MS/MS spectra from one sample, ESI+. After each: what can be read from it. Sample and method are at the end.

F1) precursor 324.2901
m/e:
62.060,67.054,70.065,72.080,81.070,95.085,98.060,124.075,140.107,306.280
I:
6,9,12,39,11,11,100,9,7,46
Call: A weak lead: FA 16:1;O amide of pyrrolidine, C20H37NO2, [M+H]+. RT 13.4 min.
Annotated peaks: 306.280 C20H36NO+; 140.107 C8H14NO+; 124.075 C7H10NO+; 98.060 C5H8NO+; 95.085 C7H11+; 81.070 C6H9+; 72.080 C4H10N+; 70.065 C4H8N+; 67.054 C5H7+; 62.060 C2H8NO+

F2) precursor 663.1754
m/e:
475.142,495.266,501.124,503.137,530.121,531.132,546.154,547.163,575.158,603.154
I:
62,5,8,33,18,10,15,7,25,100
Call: Losses from the precursor: C2H4O2 to 603.154, C5H8O4 to 531.132. RT 13.8 min.

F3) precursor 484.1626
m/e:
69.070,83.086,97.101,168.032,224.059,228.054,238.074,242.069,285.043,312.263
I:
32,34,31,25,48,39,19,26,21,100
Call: Fragments with one fitting formula: 97.101 C7H13+, 83.086 C6H11+, 69.070 C5H9+. RT 13.1 min.

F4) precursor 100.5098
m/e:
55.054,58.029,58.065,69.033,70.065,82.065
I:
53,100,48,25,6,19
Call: No confident match or formula. RT 13.5 min.

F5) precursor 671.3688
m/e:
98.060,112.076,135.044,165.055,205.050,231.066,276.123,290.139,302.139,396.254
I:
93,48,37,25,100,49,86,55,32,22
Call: Best ion formula, uncertain: C38H52N2NaO7+. Another ion of the same compound would help confirm this. RT 13.7 min.
Annotated peaks: 396.254 C25H34NO3+; 302.139 C17H20NO4+; 290.139 C16H20NO4+; 276.123 C15H18NO4+; 231.066 C13H11O4+; 205.050 C11H9O4+; 165.055 C9H9O3+; 135.044 C8H7O2+; 112.076 C6H10NO+; 98.060 C5H8NO+

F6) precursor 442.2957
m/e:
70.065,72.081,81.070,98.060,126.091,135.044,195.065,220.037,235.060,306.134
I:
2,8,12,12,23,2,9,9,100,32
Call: Fragments with one fitting formula: 126.091 C7H12NO+, 98.060 C5H8NO+, 81.070 C6H9+, 72.081 C4H10N+. RT 13.2 min.

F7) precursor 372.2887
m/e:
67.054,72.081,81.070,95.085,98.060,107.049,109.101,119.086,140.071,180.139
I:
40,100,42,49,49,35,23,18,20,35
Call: C22H39NNaO2+; most likely C22H39NO2 as [M+Na]+. No structure assigned. Another ion of the same compound would help confirm this. RT 13.7 min.
Annotated peaks: 180.139 C11H18NO+; 140.071 C7H10NO2+; 119.086 C9H11+; 109.101 C8H13+; 107.049 C7H7O+; 98.060 C5H8NO+; 95.085 C7H11+; 81.070 C6H9+; 72.081 C4H10N+; 67.054 C5H7+

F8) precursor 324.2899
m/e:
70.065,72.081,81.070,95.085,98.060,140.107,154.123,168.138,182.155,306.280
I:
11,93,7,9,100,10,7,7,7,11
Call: A weak lead: FA 16:1;O amide of pyrrolidine, C20H37NO2, [M+H]+. RT 13.8 min.
Annotated peaks: 306.280 C20H36NO+; 168.138 C10H18NO+; 154.123 C9H16NO+; 140.107 C8H14NO+; 98.060 C5H8NO+; 95.085 C7H11+; 81.070 C6H9+; 72.081 C4H10N+; 70.065 C4H8N+

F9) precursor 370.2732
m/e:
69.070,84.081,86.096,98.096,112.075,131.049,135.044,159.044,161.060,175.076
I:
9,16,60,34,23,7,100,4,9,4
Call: Best ion formula, uncertain: C22H37NNaO2+. Another ion of the same compound would help confirm this. RT 13.2 min.
Annotated peaks: 161.060 C10H9O2+; 135.044 C8H7O2+; 131.049 C9H7O+; 112.075 C6H10NO+; 98.096 C6H12N+; 86.096 C5H12N+; 84.081 C5H10N+; 69.070 C5H9+

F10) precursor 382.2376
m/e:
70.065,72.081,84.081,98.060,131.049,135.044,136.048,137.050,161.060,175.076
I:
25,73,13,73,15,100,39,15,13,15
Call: Tentatively O=C(C=CC=CCCCCCCC=Cc1ccc2c(c1)OCO2)N1CCCC1 or a related isomer (C24H31NO3, [M+H]+). Likely class: Benzodioxoles. RT 13.5 min.
Chance of each structure for C24H31NO3 [M+H]+: O=C(C=CC=CCCCCCCC=Cc1ccc2c(c1)OCO2)N1CCCC1 (0.55); something else (0.45)
Annotated peaks: 175.076 C11H11O2+; 161.060 C10H9O2+; 135.044 C8H7O2+; 131.049 C9H7O+; 98.060 C5H8NO+; 84.081 C5H10N+; 72.081 C4H10N+; 70.065 C4H8N+

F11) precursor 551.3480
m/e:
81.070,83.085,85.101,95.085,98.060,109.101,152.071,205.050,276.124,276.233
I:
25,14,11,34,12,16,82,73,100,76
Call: Fragments with one fitting formula: 152.071 C8H10NO2+, 109.101 C8H13+, 98.060 C5H8NO+, 95.085 C7H11+, 85.101 C6H13+, 83.085 C6H11+, 81.070 C6H9+. RT 13.7 min.

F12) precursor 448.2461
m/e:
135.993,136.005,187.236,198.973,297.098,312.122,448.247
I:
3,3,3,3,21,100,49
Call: Best ion formula, uncertain: C26H35NNaO4+. Another ion of the same compound would help confirm this. RT 13.8 min.
Annotated peaks: 448.247 C26H35NNaO4+ (precursor); 297.098 C15H16NNaO4+•

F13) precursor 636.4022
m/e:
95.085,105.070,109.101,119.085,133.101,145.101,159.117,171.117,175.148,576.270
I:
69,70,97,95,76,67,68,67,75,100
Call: Fragments with one fitting formula: 171.117 C13H15+, 159.117 C12H15+, 145.101 C11H13+, 133.101 C10H13+, 119.085 C9H11+, 109.101 C8H13+, 105.070 C8H9+, 95.085 C7H11+. RT 13.9 min.

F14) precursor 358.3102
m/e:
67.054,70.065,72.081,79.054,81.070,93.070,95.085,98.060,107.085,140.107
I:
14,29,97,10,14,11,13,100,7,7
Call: Probably FA 20:4 amide of pyrrolidine, C24H39NO, as [M+H]+. RT 13.3 min.
Annotated peaks: 140.107 C8H14NO+; 107.085 C8H11+; 98.060 C5H8NO+; 95.085 C7H11+; 93.070 C7H9+; 81.070 C6H9+; 79.054 C6H7+; 72.081 C4H10N+; 70.065 C4H8N+; 67.054 C5H7+

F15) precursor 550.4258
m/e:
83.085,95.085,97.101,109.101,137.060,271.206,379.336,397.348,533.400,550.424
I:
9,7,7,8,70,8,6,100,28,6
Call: Best ion formula, uncertain: C36H56NO3+. RT 13.9 min.

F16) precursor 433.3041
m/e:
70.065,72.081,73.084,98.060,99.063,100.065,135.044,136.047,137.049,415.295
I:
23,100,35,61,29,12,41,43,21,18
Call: Fragments with one fitting formula: 98.060 C5H8NO+, 72.081 C4H10N+, 70.065 C4H8N+. RT 13.8 min.

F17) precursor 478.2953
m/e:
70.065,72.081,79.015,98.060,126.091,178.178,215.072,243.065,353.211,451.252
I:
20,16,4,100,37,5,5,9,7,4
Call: Tentative formulas, best first: C30H40NO4+ 0.82. Top candidate: [M+H]+ of C30H39NO4. Assuming C30H40NO4+: main product ions: 353.211 C23H29O3+, 243.065 C14H11O4+, 126.091 C7H12NO+, 98.060 C5H8NO+, 72.081 C4H10N+, 70.065 C4H8N+. RT 13.7 min.

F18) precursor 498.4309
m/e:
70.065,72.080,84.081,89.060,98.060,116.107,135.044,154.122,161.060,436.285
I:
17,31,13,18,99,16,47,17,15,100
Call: Fragments with one fitting formula: 116.107 C6H14NO+, 98.060 C5H8NO+, 89.060 C4H9O2+, 84.081 C5H10N+, 72.080 C4H10N+, 70.065 C4H8N+. RT 13.6 min.

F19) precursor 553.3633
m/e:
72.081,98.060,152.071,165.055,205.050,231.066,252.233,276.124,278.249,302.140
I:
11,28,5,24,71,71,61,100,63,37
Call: Fragments with one fitting formula: 98.060 C5H8NO+, 72.081 C4H10N+. RT 13.3 min.

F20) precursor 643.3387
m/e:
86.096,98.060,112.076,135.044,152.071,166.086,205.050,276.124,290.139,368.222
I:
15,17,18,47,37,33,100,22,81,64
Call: C38H47N2O7+; most likely C38H46N2O7 as [M+H]+. No structure assigned. Likely class: Benzodioxoles. RT 13.4 min.
Annotated peaks: 368.222 C23H30NO3+; 290.139 C16H20NO4+; 276.124 C15H18NO4+; 205.050 C11H9O4+; 166.086 C9H12NO2+; 152.071 C8H10NO2+; 135.044 C8H7O2+; 112.076 C6H10NO+; 98.060 C5H8NO+; 86.096 C5H12N+

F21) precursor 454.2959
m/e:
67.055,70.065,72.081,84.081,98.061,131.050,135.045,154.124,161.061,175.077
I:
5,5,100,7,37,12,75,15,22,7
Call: C28H40NO4+; most likely C28H39NO4 as [M+H]+. No structure assigned. Likely class: Benzodioxoles. RT 13.2 min.
Annotated peaks: 135.045 C8H7O2+; 131.050 C9H7O+; 98.061 C5H8NO+; 84.081 C5H10N+; 72.081 C4H10N+; 70.065 C4H8N+; 67.055 C5H7+

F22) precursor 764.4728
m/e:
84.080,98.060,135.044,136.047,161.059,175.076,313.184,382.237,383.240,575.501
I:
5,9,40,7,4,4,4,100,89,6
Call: Fragments with one fitting formula: 98.060 C5H8NO+, 84.080 C5H10N+. RT 13.6 min.

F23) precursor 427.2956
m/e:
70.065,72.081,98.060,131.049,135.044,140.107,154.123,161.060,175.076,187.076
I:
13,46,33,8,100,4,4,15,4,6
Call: C26H39N2O3+; most likely C26H38N2O3 as [M+H]+. No structure assigned. RT 13.1 min.
Annotated peaks: 187.076 C12H11O2+; 161.060 C10H9O2+; 140.107 C8H14NO+; 135.044 C8H7O2+; 131.049 C9H7O+; 98.060 C5H8NO+; 72.081 C4H10N+; 70.065 C4H8N+

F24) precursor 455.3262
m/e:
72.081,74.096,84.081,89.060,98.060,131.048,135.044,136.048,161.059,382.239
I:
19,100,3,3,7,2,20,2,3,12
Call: Fragments with one fitting formula: 98.060 C5H8NO+, 74.096 C4H12N+, 72.081 C4H10N+. Tentative formulas, best first: C28H43N2O3+ 0.47. RT 13.6 min.

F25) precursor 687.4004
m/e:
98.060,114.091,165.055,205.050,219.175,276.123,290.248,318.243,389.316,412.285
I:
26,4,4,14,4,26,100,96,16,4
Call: Fragments with one fitting formula: 98.060 C5H8NO+. Tentative formulas, best first: C41H55N2O7+ 0.12. RT 13.5 min.

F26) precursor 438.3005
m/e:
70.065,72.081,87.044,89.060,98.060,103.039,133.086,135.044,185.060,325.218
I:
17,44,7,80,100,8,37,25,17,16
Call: Best ion formula, uncertain: C28H40NO3+. RT 13.7 min.
Annotated peaks: 185.060 C12H9O2+; 135.044 C8H7O2+; 103.039 C4H7O3+; 98.060 C5H8NO+; 87.044 C4H7O2+; 72.081 C4H10N+; 70.065 C4H8N+

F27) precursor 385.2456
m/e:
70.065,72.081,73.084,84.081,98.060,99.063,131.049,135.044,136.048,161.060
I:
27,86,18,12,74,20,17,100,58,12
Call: Fragments with one fitting formula: 98.060 C5H8NO+, 84.081 C5H10N+, 72.081 C4H10N+, 70.065 C4H8N+. RT 13.6 min.

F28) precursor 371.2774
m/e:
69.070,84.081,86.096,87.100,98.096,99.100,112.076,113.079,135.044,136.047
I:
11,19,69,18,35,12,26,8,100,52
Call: Fragments with one fitting formula: 112.076 C6H10NO+, 98.096 C6H12N+, 86.096 C5H12N+, 84.081 C5H10N+, 69.070 C5H9+. RT 13.2 min.

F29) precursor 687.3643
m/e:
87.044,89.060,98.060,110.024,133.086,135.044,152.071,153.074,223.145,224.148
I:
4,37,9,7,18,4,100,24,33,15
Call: Fragments with one fitting formula: 152.071 C8H10NO2+, 133.086 C6H13O3+, 110.024 C5H4NO2+, 98.060 C5H8NO+, 89.060 C4H9O2+. RT 13.8 min.

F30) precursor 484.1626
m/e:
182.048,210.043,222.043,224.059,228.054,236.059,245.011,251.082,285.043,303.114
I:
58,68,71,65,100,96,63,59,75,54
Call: No annotation. RT 13.6 min.

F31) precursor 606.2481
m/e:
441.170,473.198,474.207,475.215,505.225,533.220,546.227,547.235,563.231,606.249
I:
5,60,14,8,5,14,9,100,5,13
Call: Tentative formulas, best first: C29H40N3O9S+ 0.13. RT 13.7 min.

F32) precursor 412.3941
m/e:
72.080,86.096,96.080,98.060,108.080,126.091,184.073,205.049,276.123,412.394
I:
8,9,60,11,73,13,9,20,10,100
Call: C29H50N+; most likely C29H49N as [M+H]+. No structure assigned. Likely class: Steroids and steroid derivatives. This scan alone may not settle the call. RT 13.8 min.
Chance of each structure for C29H49N [M+H]+: CCC(CCC(C)C1CCC2C3CCC4=CC(=N)CCC4(C)C3CCC12C)C(C)C (in silico) (0.17); something else (0.83)
Annotated peaks: 412.394 C29H50N+ (precursor); 108.080 C7H10N+; 96.080 C6H10N+; 86.096 C5H12N+; 72.080 C4H10N+

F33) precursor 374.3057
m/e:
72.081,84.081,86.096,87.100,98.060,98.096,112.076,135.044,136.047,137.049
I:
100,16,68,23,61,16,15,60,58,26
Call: Best ion formula, uncertain: C24H40NO2+. RT 13.6 min.
Annotated peaks: 135.044 C8H7O2+; 112.076 C6H10NO+; 98.096 C6H12N+; 98.060 C5H8NO+; 86.096 C5H12N+; 84.081 C5H10N+; 72.081 C4H10N+

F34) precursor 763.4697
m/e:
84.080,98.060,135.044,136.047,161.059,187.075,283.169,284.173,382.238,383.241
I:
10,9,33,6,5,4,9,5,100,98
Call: Best ion formula, uncertain: C48H63N2O6+. Another ion of the same compound would help confirm this. RT 13.3 min.
Annotated peaks: 382.238 C24H32NO3+; 283.169 C19H23O2+; 161.059 C10H9O2+; 135.044 C8H7O2+; 98.060 C5H8NO+; 84.080 C5H10N+

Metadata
Sample origin: Piper
Acquired on: Orbitrap ID-X
Preparation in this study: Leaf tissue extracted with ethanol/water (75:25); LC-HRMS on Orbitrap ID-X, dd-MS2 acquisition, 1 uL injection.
Extract: ethanol/water 75:25
Method: LC-HRMS Orbitrap ID-X, dd-MS2, 1 uL injection
Material: leaf
Project: Piper Plants LC-HRMS Screening
MassIVE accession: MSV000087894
